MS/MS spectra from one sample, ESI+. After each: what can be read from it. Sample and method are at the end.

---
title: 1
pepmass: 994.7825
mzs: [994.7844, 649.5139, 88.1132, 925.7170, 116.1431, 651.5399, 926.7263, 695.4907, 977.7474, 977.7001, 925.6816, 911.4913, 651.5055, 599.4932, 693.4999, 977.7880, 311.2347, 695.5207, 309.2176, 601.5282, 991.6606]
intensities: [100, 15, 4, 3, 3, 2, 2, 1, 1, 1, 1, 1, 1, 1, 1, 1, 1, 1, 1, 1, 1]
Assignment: Ion formula C65H104NO6+; adduct and structure open. This scan alone may not settle the call. Elutes at 604 s.

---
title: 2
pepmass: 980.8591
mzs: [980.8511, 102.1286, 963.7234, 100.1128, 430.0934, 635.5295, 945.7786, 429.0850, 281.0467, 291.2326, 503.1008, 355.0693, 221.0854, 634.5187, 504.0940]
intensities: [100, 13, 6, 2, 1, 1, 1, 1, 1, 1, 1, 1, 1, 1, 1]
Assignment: Small ions: 102.1286 C6H16N+, 100.1128 C6H14N+. No confident formula. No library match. Elutes at 606 s.

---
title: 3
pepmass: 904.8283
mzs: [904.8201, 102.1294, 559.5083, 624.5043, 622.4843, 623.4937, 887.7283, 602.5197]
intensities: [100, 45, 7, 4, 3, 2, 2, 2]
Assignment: Best ion formula, uncertain: C57H110NO6+. This scan alone may not settle the call. Elutes at 608 s.

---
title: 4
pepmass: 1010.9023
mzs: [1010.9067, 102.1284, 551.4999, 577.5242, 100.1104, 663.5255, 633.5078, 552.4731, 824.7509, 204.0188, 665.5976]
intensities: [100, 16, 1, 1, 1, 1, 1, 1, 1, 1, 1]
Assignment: Best ion formula, uncertain: C65H120NO6+. This scan alone may not settle the call. Estimated probability 0.78. Elutes at 632 s.
Assigned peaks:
633.5078 = C39H69O6+
1010.9067 = C65H120NO6+ precursor

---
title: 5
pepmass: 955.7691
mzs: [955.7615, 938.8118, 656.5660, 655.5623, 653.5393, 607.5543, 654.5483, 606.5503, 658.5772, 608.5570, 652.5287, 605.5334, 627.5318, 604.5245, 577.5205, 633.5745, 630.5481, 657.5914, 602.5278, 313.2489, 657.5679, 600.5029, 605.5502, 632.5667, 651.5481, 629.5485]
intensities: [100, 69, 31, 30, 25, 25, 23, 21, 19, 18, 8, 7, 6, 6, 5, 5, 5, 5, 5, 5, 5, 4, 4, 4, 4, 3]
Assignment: Best ion formula, uncertain: C61H104NaO6+. Another ion of the same compound would help confirm this. Elutes at 634 s.

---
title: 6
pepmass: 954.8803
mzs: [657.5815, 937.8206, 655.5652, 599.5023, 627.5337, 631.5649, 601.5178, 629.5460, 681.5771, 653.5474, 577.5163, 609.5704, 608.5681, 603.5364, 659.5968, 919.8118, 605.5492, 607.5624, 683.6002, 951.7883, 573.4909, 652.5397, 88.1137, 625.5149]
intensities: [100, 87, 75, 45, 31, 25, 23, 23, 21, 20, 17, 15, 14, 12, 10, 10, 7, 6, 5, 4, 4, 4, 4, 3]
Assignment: Best ion formula, uncertain: C62H116NO5+. Another ion of the same compound would help confirm this. Estimated probability 0.57. Elutes at 641 s.
Assigned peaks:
573.4909 = C37H65O4+
577.5163 = C37H69O4+
599.5023 = C39H67O4+
601.5178 = C39H69O4+
603.5364 = C39H71O4+
605.5492 = C39H73O4+
607.5624 = C39H75O4+
627.5337 = C41H71O4+
631.5649 = C41H75O4+
655.5652 = C43H75O4+
657.5815 = C43H77O4+
659.5968 = C43H79O4+
683.6002 = C45H79O4+

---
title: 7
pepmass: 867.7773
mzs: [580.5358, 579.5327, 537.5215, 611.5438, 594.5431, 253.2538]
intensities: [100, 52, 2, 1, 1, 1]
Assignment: Ion formula C57H103O5+; adduct and structure open. Another ion of the same compound would help confirm this. Elutes at 643 s.

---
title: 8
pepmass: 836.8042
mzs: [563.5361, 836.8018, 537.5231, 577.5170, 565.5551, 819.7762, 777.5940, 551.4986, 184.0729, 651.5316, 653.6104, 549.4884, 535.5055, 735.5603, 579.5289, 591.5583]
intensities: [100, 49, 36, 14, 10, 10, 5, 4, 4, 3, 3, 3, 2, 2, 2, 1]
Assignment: Best ion formula, uncertain: C53H106NO5+. Another ion of the same compound would help confirm this. Elutes at 659 s.

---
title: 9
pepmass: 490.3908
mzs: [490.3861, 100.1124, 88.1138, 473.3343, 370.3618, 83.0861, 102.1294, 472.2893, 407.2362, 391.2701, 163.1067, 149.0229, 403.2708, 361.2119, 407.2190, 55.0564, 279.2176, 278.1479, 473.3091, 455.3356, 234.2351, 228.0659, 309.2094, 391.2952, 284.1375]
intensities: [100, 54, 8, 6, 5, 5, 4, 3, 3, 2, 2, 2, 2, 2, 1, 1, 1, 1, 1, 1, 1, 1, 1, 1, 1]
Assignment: Small ions: 100.1124 C6H14N+, 83.0861 C6H11+. Formula candidates: C30H52NO4+ 0.17. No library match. Elutes at 669 s.

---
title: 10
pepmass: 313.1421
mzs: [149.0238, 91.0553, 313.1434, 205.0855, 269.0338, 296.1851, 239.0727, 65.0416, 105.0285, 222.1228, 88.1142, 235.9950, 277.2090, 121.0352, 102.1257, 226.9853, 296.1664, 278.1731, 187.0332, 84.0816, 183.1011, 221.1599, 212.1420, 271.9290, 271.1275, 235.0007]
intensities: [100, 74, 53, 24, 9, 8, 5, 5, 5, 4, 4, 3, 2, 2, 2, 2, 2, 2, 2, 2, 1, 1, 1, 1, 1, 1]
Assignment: Formula candidates: C19H21O4+ 0.73. If C19H21O4+: main product ions: 205.0855 C12H13O3+, 149.0238 C8H5O3+, 91.0553 C7H7+. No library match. Elutes at 674 s.

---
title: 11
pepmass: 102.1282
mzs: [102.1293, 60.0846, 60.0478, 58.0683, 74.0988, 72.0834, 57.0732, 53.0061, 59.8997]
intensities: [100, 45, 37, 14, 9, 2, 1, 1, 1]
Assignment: Best ion formula, uncertain: C6H16N+. Elutes at 676 s.

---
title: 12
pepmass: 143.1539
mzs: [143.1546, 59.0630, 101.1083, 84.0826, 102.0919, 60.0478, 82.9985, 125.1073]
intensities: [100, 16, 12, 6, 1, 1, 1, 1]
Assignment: Likely formula C8H18N2 ([M+H]+, ion C8H19N2+). Elutes at 676 s.

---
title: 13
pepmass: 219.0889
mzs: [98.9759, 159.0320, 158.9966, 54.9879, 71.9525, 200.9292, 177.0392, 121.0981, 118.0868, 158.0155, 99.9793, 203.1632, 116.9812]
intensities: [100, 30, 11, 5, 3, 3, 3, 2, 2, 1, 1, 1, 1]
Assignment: Reads as metal adduct ion. Estimated probability 0.71. Elutes at 676 s.

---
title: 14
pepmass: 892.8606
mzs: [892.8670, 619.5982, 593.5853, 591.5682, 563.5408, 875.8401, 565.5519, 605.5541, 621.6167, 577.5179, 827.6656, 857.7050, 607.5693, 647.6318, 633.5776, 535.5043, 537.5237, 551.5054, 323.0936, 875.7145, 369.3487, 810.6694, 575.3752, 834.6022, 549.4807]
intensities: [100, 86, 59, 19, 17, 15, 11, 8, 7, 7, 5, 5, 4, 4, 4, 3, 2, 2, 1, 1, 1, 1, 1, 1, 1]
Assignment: Ion formula C57H114NO5+; adduct and structure open. Class: Glycerolipids. Estimated probability 1.00. Elutes at 685 s.
Assigned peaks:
563.5408 = C37H71O3+
591.5682 = C39H75O3+
593.5853 = C39H77O3+
607.5693 = C39H75O4+
621.6167 = C41H81O3+
647.6318 = C43H83O3+
875.8401 = C57H111O5+ (loss of NH3)
892.8670 = C57H114NO5+ precursor

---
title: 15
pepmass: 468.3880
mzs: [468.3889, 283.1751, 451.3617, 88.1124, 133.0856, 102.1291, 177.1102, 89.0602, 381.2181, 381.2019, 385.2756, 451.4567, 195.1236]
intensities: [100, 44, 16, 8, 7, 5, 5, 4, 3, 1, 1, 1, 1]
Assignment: [M+NH4]+ of C24H50O7; a weak lead is Hexaethylene glycol monododecyl ether, CCCCCCCCCCCCOCCOCCOCCOCCOCCOCCO or something close to it. Class: Organooxygen compounds. Estimated probability 0.51. Elutes at 723 s.
Structure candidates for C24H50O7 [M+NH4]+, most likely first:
0.27 Hexaethylene glycol monododecyl ether, CCCCCCCCCCCCOCCOCCOCCOCCOCCOCCO
0.04 CCCCCCCCCCC(C)OCCOCCOCCOCCOCCOCCO (in silico)
0.03 CCCCCCCC(CCCC)OCCOCCOCCOCCOCCOCCO
0.66 not listed
Assigned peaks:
283.1751 = C12H27O7+
451.3617 = C24H51O7+ (loss of NH3)
468.3889 = C24H54NO7+ precursor

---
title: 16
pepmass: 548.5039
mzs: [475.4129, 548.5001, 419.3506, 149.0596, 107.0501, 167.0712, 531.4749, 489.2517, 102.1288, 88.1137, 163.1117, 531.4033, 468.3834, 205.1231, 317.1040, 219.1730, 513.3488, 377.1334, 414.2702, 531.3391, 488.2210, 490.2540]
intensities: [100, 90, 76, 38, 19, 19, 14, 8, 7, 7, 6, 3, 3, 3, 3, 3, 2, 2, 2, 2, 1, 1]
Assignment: Likely Irganox 1076, CCCCCCCCCCCCCCCCCCOC(=O)CCc1cc(C(C)(C)C)c(O)c(C(C)(C)C)c1 or a close isomer (C35H62O3, [M+NH4]+). Class: Fatty Acyls. Estimated probability 0.87. Elutes at 798 s.
Structure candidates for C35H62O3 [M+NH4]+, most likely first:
0.38 Irganox 1076, CCCCCCCCCCCCCCCCCCOC(=O)CCc1cc(C(C)(C)C)c(O)c(C(C)(C)C)c1
0.03 octadecyl 3-(2,3-ditert-butyl-4-hydroxyphenyl)propanoate, CCCCCCCCCCCCCCCCCCOC(=O)CCc1ccc(O)c(C(C)(C)C)c1C(C)(C)C
0.59 not listed
Assigned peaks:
107.0501 = C7H7O+
149.0596 = C9H9O2+
163.1117 = C11H15O+
167.0712 = C9H11O3+
419.3506 = C27H47O3+
475.4129 = C31H55O3+ (loss of C4H11N)
531.4749 = C35H63O3+ (loss of NH3)
548.5001 = C35H66NO3+ precursor

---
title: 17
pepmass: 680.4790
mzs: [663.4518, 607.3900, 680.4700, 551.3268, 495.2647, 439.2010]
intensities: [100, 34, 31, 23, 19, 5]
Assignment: Likely Tris(2,4-di-tert-butylphenyl)phosphate, CC(C)(C)c1ccc(OP(=O)(Oc2ccc(C(C)(C)C)cc2C(C)(C)C)Oc2ccc(C(C)(C)C)cc2C(C)(C)C)c(C(C)(C)C)c1 or a close isomer (C42H63O4P, [M+NH4]+). Class: Organic phosphoric acids and derivatives. Estimated probability 0.78. Elutes at 806 s.
Structure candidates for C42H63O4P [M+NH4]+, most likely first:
0.36 Tris(2,4-di-tert-butylphenyl)phosphate, CC(C)(C)c1ccc(OP(=O)(Oc2ccc(C(C)(C)C)cc2C(C)(C)C)Oc2ccc(C(C)(C)C)cc2C(C)(C)C)c(C(C)(C)C)c1
0.04 tris(3,5-ditert-butylphenyl) phosphate, CC(C)(C)c1cc(OP(=O)(Oc2cc(C(C)(C)C)cc(C(C)(C)C)c2)Oc2cc(C(C)(C)C)cc(C(C)(C)C)c2)cc(C(C)(C)C)c1
0.60 not listed
Assigned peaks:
439.2010 = C26H32O4P+
495.2647 = C30H40O4P+
551.3268 = C34H48O4P+
607.3900 = C38H56O4P+ (loss of C4H11N)
663.4518 = C42H64O4P+ (loss of NH3)

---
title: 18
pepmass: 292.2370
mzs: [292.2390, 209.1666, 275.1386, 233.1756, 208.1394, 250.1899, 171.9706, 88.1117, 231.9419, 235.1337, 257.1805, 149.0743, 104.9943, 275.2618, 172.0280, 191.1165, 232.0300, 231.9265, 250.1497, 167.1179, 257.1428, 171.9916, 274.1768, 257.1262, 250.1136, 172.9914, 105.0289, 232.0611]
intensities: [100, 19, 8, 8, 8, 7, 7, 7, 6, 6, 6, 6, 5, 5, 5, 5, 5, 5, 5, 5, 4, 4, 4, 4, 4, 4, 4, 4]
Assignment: Losses from the precursor: C3H6 to 250.1899. Small ions: 88.1117 C5H14N+. No confident formula. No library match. Elutes at 815 s.

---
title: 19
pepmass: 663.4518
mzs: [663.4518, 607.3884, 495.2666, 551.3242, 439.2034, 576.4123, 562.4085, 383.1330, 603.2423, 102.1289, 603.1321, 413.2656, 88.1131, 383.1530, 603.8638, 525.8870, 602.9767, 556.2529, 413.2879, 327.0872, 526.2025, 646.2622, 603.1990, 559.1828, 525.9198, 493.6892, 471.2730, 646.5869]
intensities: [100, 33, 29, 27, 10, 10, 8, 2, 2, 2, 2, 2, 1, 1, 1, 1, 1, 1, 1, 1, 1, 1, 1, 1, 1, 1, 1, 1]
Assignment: Best ion formula, uncertain: C42H64O4P+. The call may need more than this one scan. Estimated probability 0.67. Elutes at 858 s.
Structure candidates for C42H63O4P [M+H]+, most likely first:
0.28 Tris(2,4-di-tert-butylphenyl)phosphate, CC(C)(C)c1ccc(OP(=O)(Oc2ccc(C(C)(C)C)cc2C(C)(C)C)Oc2ccc(C(C)(C)C)cc2C(C)(C)C)c(C(C)(C)C)c1
0.72 not listed
Assigned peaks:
439.2034 = C26H32O4P+
495.2666 = C30H40O4P+
607.3884 = C38H56O4P+ (loss of C4H8)
663.4518 = C42H64O4P+ precursor

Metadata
Run type: pooled QC
Data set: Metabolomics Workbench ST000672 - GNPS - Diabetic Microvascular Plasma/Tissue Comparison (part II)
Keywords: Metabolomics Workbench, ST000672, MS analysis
